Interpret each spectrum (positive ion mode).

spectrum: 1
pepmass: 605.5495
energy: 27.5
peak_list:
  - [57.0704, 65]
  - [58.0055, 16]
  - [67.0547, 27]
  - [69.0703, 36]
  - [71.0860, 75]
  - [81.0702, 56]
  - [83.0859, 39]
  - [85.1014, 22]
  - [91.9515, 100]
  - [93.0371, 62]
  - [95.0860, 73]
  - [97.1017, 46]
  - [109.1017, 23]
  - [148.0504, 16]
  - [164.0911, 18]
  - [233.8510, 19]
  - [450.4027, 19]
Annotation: Fragments with one fitting formula: 109.1017 C8H13+, 97.1017 C7H13+, 95.0860 C7H11+, 85.1014 C6H13+, 83.0859 C6H11+, 81.0702 C6H9+, 71.0860 C5H11+, 69.0703 C5H9+, 67.0547 C5H7+, 57.0704 C4H9+. Retention 1310 s.

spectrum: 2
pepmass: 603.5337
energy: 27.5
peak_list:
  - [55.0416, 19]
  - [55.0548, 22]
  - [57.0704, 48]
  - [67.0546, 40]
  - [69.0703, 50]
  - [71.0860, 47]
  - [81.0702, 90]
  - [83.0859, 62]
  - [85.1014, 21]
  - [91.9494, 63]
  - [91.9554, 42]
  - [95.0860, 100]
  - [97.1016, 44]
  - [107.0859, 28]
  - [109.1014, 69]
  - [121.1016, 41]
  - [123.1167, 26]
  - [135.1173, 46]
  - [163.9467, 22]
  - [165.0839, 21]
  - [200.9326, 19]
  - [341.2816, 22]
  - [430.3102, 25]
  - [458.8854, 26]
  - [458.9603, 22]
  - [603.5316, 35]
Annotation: C39H71O4+; most likely C39H72O5 as [M+H-H2O]+. No structure assigned. Confidence 0.79. Retention 1310 s.
Assigned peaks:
- 55.0548 C4H7+
- 57.0704 C4H9+
- 67.0546 C5H7+
- 69.0703 C5H9+
- 71.0860 C5H11+
- 81.0702 C6H9+
- 83.0859 C6H11+
- 85.1014 C6H13+
- 95.0860 C7H11+
- 97.1016 C7H13+
- 107.0859 C8H11+
- 109.1014 C8H13+
- 121.1016 C9H13+
- 123.1167 C9H15+
- 135.1173 C10H15+
- 603.5316 precursor

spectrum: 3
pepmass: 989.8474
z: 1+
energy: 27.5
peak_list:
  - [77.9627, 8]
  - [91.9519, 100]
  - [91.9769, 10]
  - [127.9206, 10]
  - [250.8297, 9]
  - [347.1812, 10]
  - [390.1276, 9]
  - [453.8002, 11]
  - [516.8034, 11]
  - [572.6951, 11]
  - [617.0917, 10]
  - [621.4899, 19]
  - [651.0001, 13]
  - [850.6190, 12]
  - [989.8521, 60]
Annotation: The ion is C63H114NaO6+. This scan alone may not settle the call. Much of the strong signal is not assigned to this ion. Retention 1310 s.

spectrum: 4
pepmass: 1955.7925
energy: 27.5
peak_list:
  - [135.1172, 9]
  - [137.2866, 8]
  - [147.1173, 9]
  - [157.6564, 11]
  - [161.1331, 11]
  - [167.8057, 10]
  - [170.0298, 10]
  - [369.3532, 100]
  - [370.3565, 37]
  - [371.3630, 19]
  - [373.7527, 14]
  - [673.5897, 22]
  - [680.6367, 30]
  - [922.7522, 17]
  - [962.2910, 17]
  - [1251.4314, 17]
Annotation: The ion is C126H236NO12+. This ion alone may not settle the call. Retention 1310 s.

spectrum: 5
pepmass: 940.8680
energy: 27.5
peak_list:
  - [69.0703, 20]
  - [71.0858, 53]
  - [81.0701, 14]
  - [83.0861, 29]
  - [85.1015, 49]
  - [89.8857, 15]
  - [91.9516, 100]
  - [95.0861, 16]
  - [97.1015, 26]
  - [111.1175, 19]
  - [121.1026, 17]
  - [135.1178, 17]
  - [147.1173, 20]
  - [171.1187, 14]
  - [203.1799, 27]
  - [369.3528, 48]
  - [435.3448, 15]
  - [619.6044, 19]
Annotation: Fragments with one fitting formula: 171.1187 C13H15+, 147.1173 C11H15+, 135.1178 C10H15+, 121.1026 C9H13+, 111.1175 C8H15+, 97.1015 C7H13+, 95.0861 C7H11+, 85.1015 C6H13+, 83.0861 C6H11+, 81.0701 C6H9+, 71.0858 C5H11+, 69.0703 C5H9+. Retention 1310 s.

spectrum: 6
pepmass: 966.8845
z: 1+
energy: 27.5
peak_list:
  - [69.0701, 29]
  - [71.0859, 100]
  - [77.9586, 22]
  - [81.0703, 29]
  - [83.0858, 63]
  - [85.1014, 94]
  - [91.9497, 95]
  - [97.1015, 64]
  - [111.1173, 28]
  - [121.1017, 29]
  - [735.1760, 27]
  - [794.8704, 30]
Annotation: Fragments with one fitting formula: 121.1017 C9H13+, 111.1173 C8H15+, 97.1015 C7H13+, 85.1014 C6H13+, 83.0858 C6H11+, 81.0703 C6H9+, 71.0859 C5H11+, 69.0701 C5H9+. Retention 1309 s.

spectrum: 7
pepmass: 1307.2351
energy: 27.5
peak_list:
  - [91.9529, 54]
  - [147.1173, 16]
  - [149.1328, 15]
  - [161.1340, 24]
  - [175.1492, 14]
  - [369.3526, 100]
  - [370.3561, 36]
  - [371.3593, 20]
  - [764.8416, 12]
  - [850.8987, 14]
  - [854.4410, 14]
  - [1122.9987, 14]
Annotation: Fragments with one fitting formula: 161.1340 C12H17+, 149.1328 C11H17+, 147.1173 C11H15+. Retention 1310 s.

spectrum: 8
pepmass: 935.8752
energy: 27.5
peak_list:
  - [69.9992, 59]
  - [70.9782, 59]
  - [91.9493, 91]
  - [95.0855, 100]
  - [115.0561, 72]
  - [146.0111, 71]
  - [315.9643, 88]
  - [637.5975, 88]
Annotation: Best ion formula, uncertain: C58H115N2O6+. This ion alone may not settle the call. Much of the strong signal is not assigned to this ion. Retention 1310 s.

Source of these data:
Organism: Mus musculus
Mass spectrometer: Thermo Q Exactive Orbitrap
This injection: treatment: vehicle; medium: high-fat diet; material: blood plasma; chromatography: Reversed phase; Thermo Acclaim C30 (150 x 2.1mm,3um); diet: HFD; sample source: Plasma
Project: Diet modulates the protective effects of dimethyl fumarate mediated by the immunometabolic neutrophil receptor HCA2 - Lipidomics
Repository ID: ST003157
